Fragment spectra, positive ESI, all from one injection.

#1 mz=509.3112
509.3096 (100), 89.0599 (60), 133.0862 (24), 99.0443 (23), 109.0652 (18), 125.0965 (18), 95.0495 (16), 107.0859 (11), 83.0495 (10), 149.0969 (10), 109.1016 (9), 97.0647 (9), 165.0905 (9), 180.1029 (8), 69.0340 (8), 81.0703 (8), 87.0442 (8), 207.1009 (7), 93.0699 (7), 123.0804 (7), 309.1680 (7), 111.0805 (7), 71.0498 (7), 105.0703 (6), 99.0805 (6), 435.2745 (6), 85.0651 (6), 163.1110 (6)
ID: Tentative composition C28H45O8+. A better scan would help confirm this. Confidence 0.85. RT 234 s.
Peaks: 69.0340 = C4H5O+; 71.0498 = C4H7O+; 81.0703 = C6H9+; 83.0495 = C5H7O+; 85.0651 = C5H9O+; 87.0442 = C4H7O2+; 93.0699 = C7H9+; 95.0495 = C6H7O+; 97.0647 = C6H9O+; 99.0443 = C5H7O2+; 99.0805 = C6H11O+; 105.0703 = C8H9+; 107.0859 = C8H11+; 109.0652 = C7H9O+; 109.1016 = C8H13+; 111.0805 = C7H11O+; 123.0804 = C8H11O+; 125.0965 = C8H13O+; 149.0969 = C10H13O+; 165.0905 = C10H13O2+; 207.1009 = C12H15O3+; 435.2745 = C25H39O6+ (loss of C3H6O2); 509.3096 = C28H45O8+ (precursor)

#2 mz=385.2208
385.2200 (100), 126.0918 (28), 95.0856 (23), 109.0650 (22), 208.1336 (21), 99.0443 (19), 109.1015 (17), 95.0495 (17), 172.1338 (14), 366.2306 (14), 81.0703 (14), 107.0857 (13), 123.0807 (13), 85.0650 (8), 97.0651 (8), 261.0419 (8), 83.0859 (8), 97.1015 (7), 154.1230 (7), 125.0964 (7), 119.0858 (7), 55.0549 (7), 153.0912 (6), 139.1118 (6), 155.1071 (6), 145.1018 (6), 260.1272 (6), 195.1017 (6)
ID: Fragments with one fitting formula: 172.1338 C9H18NO2+, 155.1071 C9H15O2+, 154.1230 C9H16NO+, 145.1018 C11H13+, 139.1118 C9H15O+, 126.0918 C7H12NO+, 125.0964 C8H13O+, 123.0807 C8H11O+, 119.0858 C9H11+, 109.1015 C8H13+, 109.0650 C7H9O+, 107.0857 C8H11+, 99.0443 C5H7O2+, 97.1015 C7H13+, 97.0651 C6H9O+, 95.0856 C7H11+, 95.0495 C6H7O+, 85.0650 C5H9O+, 83.0859 C6H11+, 81.0703 C6H9+, 55.0549 C4H7+. RT 234 s.

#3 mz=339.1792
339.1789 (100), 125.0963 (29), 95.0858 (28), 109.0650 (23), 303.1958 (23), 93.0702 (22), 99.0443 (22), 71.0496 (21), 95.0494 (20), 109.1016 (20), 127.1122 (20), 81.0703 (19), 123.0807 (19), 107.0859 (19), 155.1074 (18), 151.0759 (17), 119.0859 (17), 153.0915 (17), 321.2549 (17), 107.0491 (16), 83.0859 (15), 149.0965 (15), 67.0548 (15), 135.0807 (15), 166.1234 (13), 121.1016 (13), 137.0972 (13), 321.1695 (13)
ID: Tentative composition C18H27O6+. A better scan would help confirm this. Confidence 0.79. RT 234 s.
Possible structures for C18H26O6 [M+H]+ (probability): pinolidoxin, CC=CC=CC(=O)OC1CCC=CC(O)C(O)C(CCC)OC1=O: 0.16; CC1=C(C(C)(O)C(C)(O)C2=C(C)C(C)(C)OC2=O)C(=O)OC1(C)C: 0.05; not listed: 0.79
Peaks: 67.0548 = C5H7+; 71.0496 = C4H7O+; 81.0703 = C6H9+; 83.0859 = C6H11+; 93.0702 = C7H9+; 95.0494 = C6H7O+; 95.0858 = C7H11+; 99.0443 = C5H7O2+; 107.0491 = C7H7O+; 107.0859 = C8H11+; 109.0650 = C7H9O+; 109.1016 = C8H13+; 119.0859 = C9H11+; 121.1016 = C9H13+; 123.0807 = C8H11O+; 125.0963 = C8H13O+; 127.1122 = C8H15O+; 135.0807 = C9H11O+; 137.0972 = C9H13O+; 149.0965 = C10H13O+; 151.0759 = C9H11O2+; 153.0915 = C9H13O2+; 155.1074 = C9H15O2+; 321.1695 = C18H25O5+ (loss of H2O); 339.1789 = C18H27O6+ (precursor)

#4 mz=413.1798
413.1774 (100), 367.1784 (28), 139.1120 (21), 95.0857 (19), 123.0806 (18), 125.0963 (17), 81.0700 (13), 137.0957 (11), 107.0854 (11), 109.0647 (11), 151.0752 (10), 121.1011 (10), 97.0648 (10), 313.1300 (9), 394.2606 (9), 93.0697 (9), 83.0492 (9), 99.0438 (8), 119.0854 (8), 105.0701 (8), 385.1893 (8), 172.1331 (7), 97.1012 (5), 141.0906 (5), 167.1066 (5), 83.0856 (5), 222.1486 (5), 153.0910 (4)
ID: Tentative composition C18H30NaO9+. A better scan would help confirm this. Confidence 0.71. RT 235 s.
Peaks: 81.0700 = C6H9+; 83.0492 = C5H7O+; 83.0856 = C6H11+; 93.0697 = C7H9+; 95.0857 = C7H11+; 97.0648 = C6H9O+; 97.1012 = C7H13+; 99.0438 = C5H7O2+; 105.0701 = C8H9+; 107.0854 = C8H11+; 109.0647 = C7H9O+; 119.0854 = C9H11+; 121.1011 = C9H13+; 123.0806 = C8H11O+; 125.0963 = C8H13O+; 137.0957 = C9H13O+; 139.1120 = C9H15O+; 141.0906 = C8H13O2+; 151.0752 = C9H11O2+; 153.0910 = C9H13O2+; 167.1066 = C10H15O2+; 313.1300 = C15H21O7+; 413.1774 = C18H30NaO9+ (precursor)

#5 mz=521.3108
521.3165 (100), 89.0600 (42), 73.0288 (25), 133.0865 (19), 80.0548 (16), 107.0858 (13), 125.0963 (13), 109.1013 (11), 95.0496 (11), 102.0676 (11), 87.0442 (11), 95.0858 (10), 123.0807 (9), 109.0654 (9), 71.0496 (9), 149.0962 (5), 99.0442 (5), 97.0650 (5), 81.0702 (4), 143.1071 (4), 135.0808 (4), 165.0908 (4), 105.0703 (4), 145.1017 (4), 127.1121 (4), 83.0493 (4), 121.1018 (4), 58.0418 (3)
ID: Ranked ion formulas (unconfirmed): C29H45O8+ 0.75. Assuming C29H45O8+: assigned ions: 165.0908 C10H13O2+, 149.0962 C10H13O+, 145.1017 C11H13+, 143.1071 C8H15O2+, 135.0808 C9H11O+, 127.1121 C8H15O+, 125.0963 C8H13O+, 123.0807 C8H11O+, 121.1018 C9H13+, 109.1013 C8H13+, 109.0654 C7H9O+, 107.0858 C8H11+, 105.0703 C8H9+, 99.0442 C5H7O2+, 97.0650 C6H9O+, 95.0858 C7H11+, 95.0496 C6H7O+, 87.0442 C4H7O2+, 83.0493 C5H7O+, 81.0702 C6H9+, 73.0288 C3H5O2+, 71.0496 C4H7O+. RT 236 s.

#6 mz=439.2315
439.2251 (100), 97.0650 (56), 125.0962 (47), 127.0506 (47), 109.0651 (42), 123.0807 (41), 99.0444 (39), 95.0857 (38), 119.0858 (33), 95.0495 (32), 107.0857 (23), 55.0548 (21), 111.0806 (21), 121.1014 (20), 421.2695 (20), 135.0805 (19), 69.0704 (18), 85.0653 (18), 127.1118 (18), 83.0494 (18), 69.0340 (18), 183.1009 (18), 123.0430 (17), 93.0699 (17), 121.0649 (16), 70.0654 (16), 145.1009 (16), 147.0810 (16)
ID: Fragments with one fitting formula: 145.1009 C11H13+, 135.0805 C9H11O+, 127.1118 C8H15O+, 127.0506 C5H7N2O2+, 125.0962 C8H13O+, 123.0807 C8H11O+, 121.1014 C9H13+, 121.0649 C8H9O+, 119.0858 C9H11+, 111.0806 C7H11O+, 109.0651 C7H9O+, 107.0857 C8H11+, 99.0444 C5H7O2+, 97.0650 C6H9O+, 95.0857 C7H11+, 95.0495 C6H7O+, 93.0699 C7H9+, 85.0653 C5H9O+, 83.0494 C5H7O+, 70.0654 C4H8N+, 69.0704 C5H9+, 69.0340 C4H5O+, 55.0548 C4H7+. Often a marker: 70.0654 (proline immonium); isomers are possible. RT 237 s.

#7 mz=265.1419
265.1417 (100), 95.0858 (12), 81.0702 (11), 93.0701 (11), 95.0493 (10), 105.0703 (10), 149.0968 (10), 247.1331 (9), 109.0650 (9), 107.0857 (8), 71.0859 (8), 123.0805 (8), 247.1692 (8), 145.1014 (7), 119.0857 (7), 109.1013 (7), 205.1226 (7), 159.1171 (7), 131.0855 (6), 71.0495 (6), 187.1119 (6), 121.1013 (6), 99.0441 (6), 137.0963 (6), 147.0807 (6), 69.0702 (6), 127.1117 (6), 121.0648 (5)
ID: Likely formula C13H22O4 ([M+Na]+, ion C13H22NaO4+). Confidence 0.73. RT 237 s.
Peaks: 69.0702 = C5H9+; 71.0495 = C4H7O+; 71.0859 = C5H11+; 81.0702 = C6H9+; 93.0701 = C7H9+; 95.0493 = C6H7O+; 95.0858 = C7H11+; 99.0441 = C5H7O2+; 105.0703 = C8H9+; 107.0857 = C8H11+; 109.0650 = C7H9O+; 109.1013 = C8H13+; 119.0857 = C9H11+; 121.0648 = C8H9O+; 121.1013 = C9H13+; 123.0805 = C8H11O+; 127.1117 = C8H15O+; 131.0855 = C10H11+; 137.0963 = C9H13O+; 145.1014 = C11H13+; 147.0807 = C10H11O+; 149.0968 = C10H13O+; 159.1171 = C12H15+; 187.1119 = C13H15O+ (loss of H7NaO3); 205.1226 = C13H17O2+ (loss of H5NaO2); 265.1417 = C13H22NaO4+ (precursor)

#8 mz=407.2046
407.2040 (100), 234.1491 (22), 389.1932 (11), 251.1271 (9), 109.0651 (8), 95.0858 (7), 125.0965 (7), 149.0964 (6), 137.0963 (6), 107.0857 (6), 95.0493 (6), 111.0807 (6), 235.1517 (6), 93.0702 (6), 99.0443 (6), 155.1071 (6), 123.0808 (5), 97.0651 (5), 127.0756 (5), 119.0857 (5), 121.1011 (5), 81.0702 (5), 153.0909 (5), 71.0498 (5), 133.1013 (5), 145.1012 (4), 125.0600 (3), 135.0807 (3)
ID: Tentative composition C20H32NaO7+. Confidence 0.53. RT 238 s.
Peaks: 71.0498 = C4H7O+; 81.0702 = C6H9+; 93.0702 = C7H9+; 95.0493 = C6H7O+; 95.0858 = C7H11+; 97.0651 = C6H9O+; 99.0443 = C5H7O2+; 107.0857 = C8H11+; 109.0651 = C7H9O+; 111.0807 = C7H11O+; 119.0857 = C9H11+; 121.1011 = C9H13+; 123.0808 = C8H11O+; 125.0600 = C7H9O2+; 125.0965 = C8H13O+; 127.0756 = C7H11O2+; 133.1013 = C10H13+; 135.0807 = C9H11O+; 137.0963 = C9H13O+; 145.1012 = C11H13+; 149.0964 = C10H13O+; 153.0909 = C9H13O2+; 155.1071 = C9H15O2+; 251.1271 = C14H19O4+; 389.1932 = C20H30NaO6+ (loss of H2O); 407.2040 = C20H32NaO7+ (precursor)

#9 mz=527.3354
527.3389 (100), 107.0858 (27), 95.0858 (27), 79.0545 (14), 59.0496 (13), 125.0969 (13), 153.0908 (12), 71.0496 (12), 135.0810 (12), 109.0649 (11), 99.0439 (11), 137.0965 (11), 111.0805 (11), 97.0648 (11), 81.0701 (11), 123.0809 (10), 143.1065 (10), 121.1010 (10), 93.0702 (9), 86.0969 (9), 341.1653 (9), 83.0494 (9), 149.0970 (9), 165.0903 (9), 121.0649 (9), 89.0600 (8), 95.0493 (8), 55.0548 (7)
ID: Fragments with one fitting formula: 149.0970 C10H13O+, 137.0965 C9H13O+, 135.0810 C9H11O+, 125.0969 C8H13O+, 123.0809 C8H11O+, 121.1010 C9H13+, 121.0649 C8H9O+, 111.0805 C7H11O+, 109.0649 C7H9O+, 107.0858 C8H11+, 97.0648 C6H9O+, 95.0858 C7H11+, 95.0493 C6H7O+, 93.0702 C7H9+, 89.0600 C4H9O2+, 86.0969 C5H12N+, 83.0494 C5H7O+, 81.0701 C6H9+, 79.0545 C6H7+, 71.0496 C4H7O+, 59.0496 C3H7O+, 55.0548 C4H7+. Often a marker: 89.0600 (polyethylene glycol unit), 86.0969 (leucine or isoleucine immonium); isomers are possible. RT 238 s.

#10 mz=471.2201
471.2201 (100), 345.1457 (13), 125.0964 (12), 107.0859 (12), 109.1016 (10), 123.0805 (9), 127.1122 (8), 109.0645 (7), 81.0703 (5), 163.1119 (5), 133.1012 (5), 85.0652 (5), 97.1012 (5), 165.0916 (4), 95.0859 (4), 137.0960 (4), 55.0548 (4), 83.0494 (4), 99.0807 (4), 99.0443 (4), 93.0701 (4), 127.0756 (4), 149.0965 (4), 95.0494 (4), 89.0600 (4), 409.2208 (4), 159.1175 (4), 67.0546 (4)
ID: Tentative composition C21H36NaO10+. Another ion of the same compound would help confirm this. Confidence 0.68. RT 239 s.
Peaks: 55.0548 = C4H7+; 67.0546 = C5H7+; 81.0703 = C6H9+; 83.0494 = C5H7O+; 85.0652 = C5H9O+; 89.0600 = C4H9O2+; 93.0701 = C7H9+; 95.0494 = C6H7O+; 95.0859 = C7H11+; 97.1012 = C7H13+; 99.0443 = C5H7O2+; 99.0807 = C6H11O+; 107.0859 = C8H11+; 109.0645 = C7H9O+; 109.1016 = C8H13+; 123.0805 = C8H11O+; 125.0964 = C8H13O+; 127.0756 = C7H11O2+; 127.1122 = C8H15O+; 133.1012 = C10H13+; 137.0960 = C9H13O+; 149.0965 = C10H13O+; 159.1175 = C12H15+; 163.1119 = C11H15O+; 165.0916 = C10H13O2+; 409.2208 = C20H34NaO7+ (loss of CH2O3); 471.2201 = C21H36NaO10+ (precursor)

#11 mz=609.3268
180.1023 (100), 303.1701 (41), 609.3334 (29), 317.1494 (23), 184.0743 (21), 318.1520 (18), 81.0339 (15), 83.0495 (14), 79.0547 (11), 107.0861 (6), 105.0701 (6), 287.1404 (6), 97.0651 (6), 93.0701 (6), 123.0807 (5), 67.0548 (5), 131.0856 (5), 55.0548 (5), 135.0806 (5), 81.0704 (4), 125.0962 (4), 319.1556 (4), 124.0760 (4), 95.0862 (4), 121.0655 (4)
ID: Tentative composition C33H45N4O7+. A better scan would help confirm this. Confidence 0.72. RT 239 s.
Possible structures for C33H44N4O7 [M+H]+ (probability): CCC1=C(C)C(Cc2[nH]c(Cc3[nH]c(CC4NC(=O)C(C)=C4CCO)c(C)c3CCC(=O)O)c(CCC(=O)O)c2C)NC1=O: 0.19; CC=C1C(=O)NC(Cc2[nH]c(Cc3[nH]c(=CC4NC(=O)C(C)C4CC)c(=CO)c3CCC(=O)O)c(CCC(=O)O)c2C)C1C: 0.03; CCC1C(=O)NC(Cc2[nH]c(Cc3[nH]c(C=C4NC(=O)C(C)C4CC)c(C)c3CCC(=O)O)c(CCC(=O)O)c2C)C1=CO: 0.03; not listed: 0.75
Peaks: 55.0548 = C4H7+; 67.0548 = C5H7+; 79.0547 = C6H7+; 81.0339 = C5H5O+; 81.0704 = C6H9+; 83.0495 = C5H7O+; 93.0701 = C7H9+; 95.0862 = C7H11+; 97.0651 = C6H9O+; 105.0701 = C8H9+; 107.0861 = C8H11+; 121.0655 = C8H9O+; 123.0807 = C8H11O+; 124.0760 = C7H10NO+; 125.0962 = C8H13O+; 131.0856 = C10H11+; 135.0806 = C9H11O+; 180.1023 = C10H14NO2+; 287.1404 = C16H19N2O3+; 303.1701 = C17H23N2O3+; 317.1494 = C17H21N2O4+; 609.3334 = C33H45N4O7+ (precursor)

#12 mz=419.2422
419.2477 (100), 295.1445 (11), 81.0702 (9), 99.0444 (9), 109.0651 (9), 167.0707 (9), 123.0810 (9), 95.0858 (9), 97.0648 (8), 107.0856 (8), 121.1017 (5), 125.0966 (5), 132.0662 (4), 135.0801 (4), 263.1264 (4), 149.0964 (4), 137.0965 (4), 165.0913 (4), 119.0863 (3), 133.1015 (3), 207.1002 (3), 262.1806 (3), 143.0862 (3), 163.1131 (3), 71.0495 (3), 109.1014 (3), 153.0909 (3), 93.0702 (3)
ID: Fragments with one fitting formula: 149.0964 C10H13O+, 143.0862 C11H11+, 137.0965 C9H13O+, 133.1015 C10H13+, 132.0662 C5H10NO3+, 125.0966 C8H13O+, 123.0810 C8H11O+, 121.1017 C9H13+, 119.0863 C9H11+, 109.1014 C8H13+, 109.0651 C7H9O+, 107.0856 C8H11+, 99.0444 C5H7O2+, 97.0648 C6H9O+, 95.0858 C7H11+, 93.0702 C7H9+, 81.0702 C6H9+, 71.0495 C4H7O+. RT 239 s.

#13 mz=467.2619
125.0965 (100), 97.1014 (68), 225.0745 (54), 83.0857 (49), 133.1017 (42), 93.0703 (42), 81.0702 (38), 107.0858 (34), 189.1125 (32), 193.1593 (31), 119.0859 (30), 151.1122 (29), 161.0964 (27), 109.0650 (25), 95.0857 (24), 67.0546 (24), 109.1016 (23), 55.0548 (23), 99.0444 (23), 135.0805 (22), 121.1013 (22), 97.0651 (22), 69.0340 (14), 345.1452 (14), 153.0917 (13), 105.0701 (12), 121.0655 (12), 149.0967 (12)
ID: Likely formula C23H40O8 ([M+Na]+, ion C23H40NaO8+). A better scan would help confirm this. Confidence 0.85. RT 240 s.
Peaks: 55.0548 = C4H7+; 67.0546 = C5H7+; 69.0340 = C4H5O+; 81.0702 = C6H9+; 83.0857 = C6H11+; 93.0703 = C7H9+; 95.0857 = C7H11+; 97.0651 = C6H9O+; 97.1014 = C7H13+; 99.0444 = C5H7O2+; 105.0701 = C8H9+; 107.0858 = C8H11+; 109.0650 = C7H9O+; 109.1016 = C8H13+; 119.0859 = C9H11+; 121.0655 = C8H9O+; 121.1013 = C9H13+; 125.0965 = C8H13O+; 133.1017 = C10H13+; 135.0805 = C9H11O+; 149.0967 = C10H13O+; 151.1122 = C10H15O+; 153.0917 = C9H13O2+; 161.0964 = C11H13O+; 189.1125 = C9H17O4+; 193.1593 = C13H21O+; 225.0745 = C9H14NaO5+

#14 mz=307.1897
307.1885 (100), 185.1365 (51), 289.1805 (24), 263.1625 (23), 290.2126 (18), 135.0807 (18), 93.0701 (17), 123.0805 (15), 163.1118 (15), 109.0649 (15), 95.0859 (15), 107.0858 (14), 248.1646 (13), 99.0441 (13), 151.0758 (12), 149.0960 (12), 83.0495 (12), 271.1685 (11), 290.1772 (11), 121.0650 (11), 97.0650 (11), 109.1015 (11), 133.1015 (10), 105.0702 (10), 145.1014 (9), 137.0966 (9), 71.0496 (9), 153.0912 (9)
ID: Neutral losses: H2O to 289.1805, 2 H2O to 271.1685. Fragments with one fitting formula: 163.1118 C11H15O+, 145.1014 C11H13+, 137.0966 C9H13O+, 135.0807 C9H11O+, 133.1015 C10H13+, 123.0805 C8H11O+, 121.0650 C8H9O+, 109.1015 C8H13+, 109.0649 C7H9O+, 107.0858 C8H11+, 105.0702 C8H9+, 99.0441 C5H7O2+, 97.0650 C6H9O+, 95.0859 C7H11+, 93.0701 C7H9+, 83.0495 C5H7O+, 71.0496 C4H7O+. RT 240 s.

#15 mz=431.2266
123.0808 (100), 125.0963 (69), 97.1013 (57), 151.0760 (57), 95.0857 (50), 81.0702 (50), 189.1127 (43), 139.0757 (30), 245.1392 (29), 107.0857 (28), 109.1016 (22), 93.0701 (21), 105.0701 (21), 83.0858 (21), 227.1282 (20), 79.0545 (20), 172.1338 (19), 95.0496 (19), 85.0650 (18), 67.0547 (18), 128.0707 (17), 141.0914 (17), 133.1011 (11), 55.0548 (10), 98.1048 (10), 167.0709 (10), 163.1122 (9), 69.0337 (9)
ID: Tentative composition C21H35O9+. RT 240 s.
Peaks: 55.0548 = C4H7+; 67.0547 = C5H7+; 69.0337 = C4H5O+; 79.0545 = C6H7+; 81.0702 = C6H9+; 83.0858 = C6H11+; 85.0650 = C5H9O+; 93.0701 = C7H9+; 95.0496 = C6H7O+; 95.0857 = C7H11+; 97.1013 = C7H13+; 105.0701 = C8H9+; 107.0857 = C8H11+; 109.1016 = C8H13+; 123.0808 = C8H11O+; 125.0963 = C8H13O+; 133.1011 = C10H13+; 139.0757 = C8H11O2+; 141.0914 = C8H13O2+; 151.0760 = C9H11O2+; 163.1122 = C11H15O+; 167.0709 = C9H11O3+; 189.1127 = C9H17O4+; 227.1282 = C12H19O4+; 245.1392 = C12H21O5+

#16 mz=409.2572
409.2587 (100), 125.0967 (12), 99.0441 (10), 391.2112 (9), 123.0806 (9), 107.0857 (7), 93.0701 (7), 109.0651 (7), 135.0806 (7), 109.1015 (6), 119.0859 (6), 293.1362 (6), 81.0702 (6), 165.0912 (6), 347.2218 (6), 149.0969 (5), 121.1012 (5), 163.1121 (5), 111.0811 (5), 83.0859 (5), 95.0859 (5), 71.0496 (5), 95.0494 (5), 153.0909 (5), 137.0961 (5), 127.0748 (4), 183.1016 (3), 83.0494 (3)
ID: Fragments with one fitting formula: 163.1121 C11H15O+, 149.0969 C10H13O+, 137.0961 C9H13O+, 135.0806 C9H11O+, 125.0967 C8H13O+, 123.0806 C8H11O+, 121.1012 C9H13+, 119.0859 C9H11+, 111.0811 C7H11O+, 109.1015 C8H13+, 109.0651 C7H9O+, 107.0857 C8H11+, 99.0441 C5H7O2+, 95.0859 C7H11+, 95.0494 C6H7O+, 93.0701 C7H9+, 83.0859 C6H11+, 83.0494 C5H7O+, 81.0702 C6H9+, 71.0496 C4H7O+. RT 241 s.

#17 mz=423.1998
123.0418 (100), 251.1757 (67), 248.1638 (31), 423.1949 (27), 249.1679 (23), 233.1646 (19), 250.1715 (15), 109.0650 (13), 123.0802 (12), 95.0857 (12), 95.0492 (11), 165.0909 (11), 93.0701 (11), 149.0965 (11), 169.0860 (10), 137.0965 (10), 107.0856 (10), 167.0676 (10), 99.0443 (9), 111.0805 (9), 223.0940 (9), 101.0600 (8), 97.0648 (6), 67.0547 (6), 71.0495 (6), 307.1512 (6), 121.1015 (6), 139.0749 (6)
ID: Tentative composition C20H32NaO8+. Another ion of the same compound would help confirm this. Confidence 0.77. RT 242 s.
Peaks: 67.0547 = C5H7+; 71.0495 = C4H7O+; 93.0701 = C7H9+; 95.0492 = C6H7O+; 95.0857 = C7H11+; 97.0648 = C6H9O+; 99.0443 = C5H7O2+; 101.0600 = C5H9O2+; 107.0856 = C8H11+; 109.0650 = C7H9O+; 111.0805 = C7H11O+; 121.1015 = C9H13+; 123.0418 = C5H8NaO2+; 123.0802 = C8H11O+; 137.0965 = C9H13O+; 139.0749 = C8H11O2+; 149.0965 = C10H13O+; 165.0909 = C10H13O2+; 167.0676 = C7H12NaO3+; 169.0860 = C9H13O3+; 223.0940 = C10H16NaO4+; 250.1715 = C19H22+•; 307.1512 = C15H24NaO5+; 423.1949 = C20H32NaO8+ (precursor)

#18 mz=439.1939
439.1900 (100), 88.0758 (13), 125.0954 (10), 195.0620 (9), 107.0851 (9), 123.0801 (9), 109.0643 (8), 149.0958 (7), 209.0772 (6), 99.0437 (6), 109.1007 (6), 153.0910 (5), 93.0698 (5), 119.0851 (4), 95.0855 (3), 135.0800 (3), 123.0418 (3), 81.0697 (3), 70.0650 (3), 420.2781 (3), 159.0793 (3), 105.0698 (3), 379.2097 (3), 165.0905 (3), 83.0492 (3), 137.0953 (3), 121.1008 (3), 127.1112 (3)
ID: Fragments with one fitting formula: 121.1008 C9H13+, 119.0851 C9H11+, 109.1007 C8H13+, 107.0851 C8H11+, 105.0698 C8H9+, 95.0855 C7H11+, 93.0698 C7H9+, 88.0758 C4H10NO+, 83.0492 C5H7O+, 81.0697 C6H9+, 70.0650 C4H8N+. Often a marker: 70.0650 (proline immonium); isomers are possible. RT 244 s.

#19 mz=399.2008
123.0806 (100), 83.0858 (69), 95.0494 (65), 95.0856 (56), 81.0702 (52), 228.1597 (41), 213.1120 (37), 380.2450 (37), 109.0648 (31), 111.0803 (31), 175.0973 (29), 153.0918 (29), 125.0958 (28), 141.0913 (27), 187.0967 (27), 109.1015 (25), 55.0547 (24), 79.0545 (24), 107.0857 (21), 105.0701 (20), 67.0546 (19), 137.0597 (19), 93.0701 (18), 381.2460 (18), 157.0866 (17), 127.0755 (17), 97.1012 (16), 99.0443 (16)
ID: Tentative composition C20H31O8+. Confidence 0.78. RT 244 s.
Peaks: 55.0547 = C4H7+; 67.0546 = C5H7+; 79.0545 = C6H7+; 81.0702 = C6H9+; 83.0858 = C6H11+; 93.0701 = C7H9+; 95.0494 = C6H7O+; 95.0856 = C7H11+; 97.1012 = C7H13+; 99.0443 = C5H7O2+; 105.0701 = C8H9+; 107.0857 = C8H11+; 109.0648 = C7H9O+; 109.1015 = C8H13+; 111.0803 = C7H11O+; 123.0806 = C8H11O+; 125.0958 = C8H13O+; 127.0755 = C7H11O2+; 137.0597 = C8H9O2+; 141.0913 = C8H13O2+; 153.0918 = C9H13O2+; 157.0866 = C8H13O3+; 175.0973 = C8H15O4+; 187.0967 = C9H15O4+; 213.1120 = C11H17O4+

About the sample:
Source: Homo sapiens
Mass spectrometer: Q Exactive
Sample metadata: swab type: S3; method: C18 RP-UHPLC Q Exactive positive; material: feces; extract: 100% water
Title: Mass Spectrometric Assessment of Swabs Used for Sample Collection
Keywords: Swab, metabolomics, GNPS, feces
Repository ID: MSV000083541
